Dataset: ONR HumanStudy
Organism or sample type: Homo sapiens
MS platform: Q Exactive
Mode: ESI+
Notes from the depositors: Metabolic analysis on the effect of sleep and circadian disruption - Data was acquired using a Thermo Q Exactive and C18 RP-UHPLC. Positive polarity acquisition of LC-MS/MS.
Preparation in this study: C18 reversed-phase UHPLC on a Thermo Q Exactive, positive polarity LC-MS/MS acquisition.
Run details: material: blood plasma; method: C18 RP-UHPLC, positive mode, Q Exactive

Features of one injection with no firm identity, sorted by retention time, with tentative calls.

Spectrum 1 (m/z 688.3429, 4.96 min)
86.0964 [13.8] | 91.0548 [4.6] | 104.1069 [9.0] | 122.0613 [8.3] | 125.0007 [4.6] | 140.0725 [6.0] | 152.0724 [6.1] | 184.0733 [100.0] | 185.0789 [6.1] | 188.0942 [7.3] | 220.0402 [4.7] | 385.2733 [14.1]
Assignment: Tentatively CCC=CCC=CCC=CCC=CCC=CCC=CCCC(=O)OC(CO)COP(=O)(O)OCCNCC1(O)OCC(O)C(O)C1O or a related isomer (C33H54NO12P, [M+H]+). A better scan would help confirm this.
Candidates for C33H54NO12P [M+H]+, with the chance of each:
- CCC=CCC=CCC=CCC=CCC=CCC=CCCC(=O)OCC(O)COP(=O)(O)OCCNCC1(O)OCC(O)C(O)C1O, p=0.26
- CCC=CCC=CCC=CCC=CCC=CCC=CCCC(=O)OC(CO)COP(=O)(O)OCCNCC1(O)OCC(O)C(O)C1O, p=0.21
- other, p=0.53
Peak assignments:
- 184.0733 C5H15NO4P+
- 125.0007 C2H6O4P+
- 104.1069 C5H14NO+
- 91.0548 C7H7+
- 86.0964 C5H12N+

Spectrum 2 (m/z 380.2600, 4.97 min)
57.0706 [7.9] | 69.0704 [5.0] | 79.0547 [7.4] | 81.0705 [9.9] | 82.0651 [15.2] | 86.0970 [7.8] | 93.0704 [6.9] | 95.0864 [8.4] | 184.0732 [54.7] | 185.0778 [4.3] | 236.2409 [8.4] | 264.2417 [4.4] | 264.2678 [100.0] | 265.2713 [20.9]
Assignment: By mass alone: 95.0864 C7H11+, 93.0704 C7H9+, 86.0970 C5H12N+, 82.0651 C5H8N+, 81.0705 C6H9+, 79.0547 C6H7+, 69.0704 C5H9+, 57.0706 C4H9+.

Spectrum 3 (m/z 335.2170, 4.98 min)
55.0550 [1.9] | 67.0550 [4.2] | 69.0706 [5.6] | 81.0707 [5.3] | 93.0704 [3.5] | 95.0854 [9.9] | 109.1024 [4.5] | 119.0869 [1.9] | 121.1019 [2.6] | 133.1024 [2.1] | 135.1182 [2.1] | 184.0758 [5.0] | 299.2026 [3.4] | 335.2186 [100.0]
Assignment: Tentative formulas, best first: C15H31N2O6+, score 0.20. By mass alone: 121.1019 C9H13+, 95.0854 C7H11+, 93.0704 C7H9+, 81.0707 C6H9+, 69.0706 C5H9+, 67.0550 C5H7+, 55.0550 C4H7+.

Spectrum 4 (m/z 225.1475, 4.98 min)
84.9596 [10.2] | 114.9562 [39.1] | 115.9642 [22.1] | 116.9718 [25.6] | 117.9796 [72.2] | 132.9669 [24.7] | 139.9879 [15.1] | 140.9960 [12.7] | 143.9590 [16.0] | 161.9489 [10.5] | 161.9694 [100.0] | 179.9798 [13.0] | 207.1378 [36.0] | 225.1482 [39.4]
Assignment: Tentative composition C13H21O3+. This spectrum alone may not be enough to confirm it. Much of the strong signal is not assigned to this ion.

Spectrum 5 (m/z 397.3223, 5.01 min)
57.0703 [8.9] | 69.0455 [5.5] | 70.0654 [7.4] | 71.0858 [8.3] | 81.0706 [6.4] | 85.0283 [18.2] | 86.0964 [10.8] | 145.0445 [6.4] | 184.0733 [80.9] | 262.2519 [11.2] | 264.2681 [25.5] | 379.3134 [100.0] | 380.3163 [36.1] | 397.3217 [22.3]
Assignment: Losses from the precursor: H2O to 379.3134. By mass alone: 86.0964 C5H12N+, 85.0283 C4H5O2+, 81.0706 C6H9+, 71.0858 C5H11+, 70.0654 C4H8N+, 69.0455 C3H5N2+, 57.0703 C4H9+.

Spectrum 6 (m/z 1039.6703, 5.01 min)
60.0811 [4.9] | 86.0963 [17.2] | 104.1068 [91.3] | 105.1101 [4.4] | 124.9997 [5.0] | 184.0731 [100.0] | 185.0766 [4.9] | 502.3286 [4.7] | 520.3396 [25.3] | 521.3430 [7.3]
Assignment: Tentative composition C52H101N2O14P2+. Likely class: Glycerophospholipids.
Peak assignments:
- 184.0731 C5H15NO4P+
- 124.9997 C2H6O4P+
- 104.1068 C5H14NO+
- 86.0963 C5H12N+
- 60.0811 C3H10N+

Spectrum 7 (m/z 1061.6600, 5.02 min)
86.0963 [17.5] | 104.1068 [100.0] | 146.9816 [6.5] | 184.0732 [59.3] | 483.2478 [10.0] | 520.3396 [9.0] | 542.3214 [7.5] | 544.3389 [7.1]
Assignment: Tentative composition C52H100N2NaO14P2+.
Peak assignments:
- 146.9816 C2H5NaO4P+
- 104.1068 C5H14NO+
- 86.0963 C5H12N+

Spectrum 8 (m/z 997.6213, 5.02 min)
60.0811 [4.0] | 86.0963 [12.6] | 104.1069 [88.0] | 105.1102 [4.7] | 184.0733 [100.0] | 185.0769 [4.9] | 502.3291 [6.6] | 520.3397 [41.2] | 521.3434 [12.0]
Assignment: By mass alone: 104.1069 C5H14NO+, 86.0963 C5H12N+. Possible markers: 104.1069 (choline).

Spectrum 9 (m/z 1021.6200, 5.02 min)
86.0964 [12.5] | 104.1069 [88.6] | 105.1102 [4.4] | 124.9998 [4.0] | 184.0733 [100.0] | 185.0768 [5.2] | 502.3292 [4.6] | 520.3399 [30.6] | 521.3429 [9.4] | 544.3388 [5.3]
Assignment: By mass alone: 104.1069 C5H14NO+, 86.0964 C5H12N+. Possible markers: 104.1069 (choline).

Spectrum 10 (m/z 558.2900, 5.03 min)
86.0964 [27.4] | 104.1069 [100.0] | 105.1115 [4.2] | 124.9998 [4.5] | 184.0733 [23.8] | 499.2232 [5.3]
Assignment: By mass alone: 104.1069 C5H14NO+, 86.0964 C5H12N+. Possible markers: 104.1069 (choline).

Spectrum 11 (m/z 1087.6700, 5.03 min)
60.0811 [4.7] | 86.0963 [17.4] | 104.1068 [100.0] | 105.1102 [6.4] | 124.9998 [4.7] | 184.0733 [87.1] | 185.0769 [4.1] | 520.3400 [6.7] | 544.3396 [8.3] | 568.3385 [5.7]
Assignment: Tentative composition C56H101N2O14P2+.
Peak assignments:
- 184.0733 C5H15NO4P+
- 124.9998 C2H6O4P+
- 104.1068 C5H14NO+
- 86.0963 C5H12N+
- 60.0811 C3H10N+

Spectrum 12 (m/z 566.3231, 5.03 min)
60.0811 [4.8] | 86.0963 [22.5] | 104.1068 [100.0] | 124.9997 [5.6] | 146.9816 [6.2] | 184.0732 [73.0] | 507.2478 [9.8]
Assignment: Ion C28H50NNaO7P+, likely [M+Na]+ of C28H50NO7P; structure open.
Peak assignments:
- 507.2478 C25H41NaO7P+ (C3H9N lost)
- 146.9816 C2H5NaO4P+
- 104.1068 C5H14NO+
- 86.0963 C5H12N+
- 60.0811 C3H10N+

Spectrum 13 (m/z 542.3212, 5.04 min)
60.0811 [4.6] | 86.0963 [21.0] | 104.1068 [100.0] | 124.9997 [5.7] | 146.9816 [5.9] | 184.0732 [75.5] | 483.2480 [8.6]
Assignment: Likely the lipid LPC 20:5 (C28H48NO7P, [M+H]+).
Peak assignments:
- 483.2480 C25H40O7P+ (C3H9N lost)
- 184.0732 C5H15NO4P+
- 124.9997 C2H6O4P+
- 104.1068 C5H14NO+
- 86.0963 C5H12N+
- 60.0811 C3H10N+

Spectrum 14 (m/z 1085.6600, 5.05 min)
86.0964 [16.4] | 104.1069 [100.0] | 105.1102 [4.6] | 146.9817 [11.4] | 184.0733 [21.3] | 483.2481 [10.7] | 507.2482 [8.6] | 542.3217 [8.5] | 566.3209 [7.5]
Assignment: Tentative composition C54H100N2NaO14P2+.
Peak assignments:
- 146.9817 C2H5NaO4P+
- 104.1069 C5H14NO+
- 86.0964 C5H12N+

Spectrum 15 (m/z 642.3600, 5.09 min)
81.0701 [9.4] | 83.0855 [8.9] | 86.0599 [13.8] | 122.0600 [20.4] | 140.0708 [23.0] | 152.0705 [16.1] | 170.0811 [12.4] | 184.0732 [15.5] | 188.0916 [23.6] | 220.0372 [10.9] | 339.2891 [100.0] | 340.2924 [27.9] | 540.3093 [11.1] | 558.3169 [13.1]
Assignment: By mass alone: 86.0599 C4H8NO+, 83.0855 C6H11+, 81.0701 C6H9+.
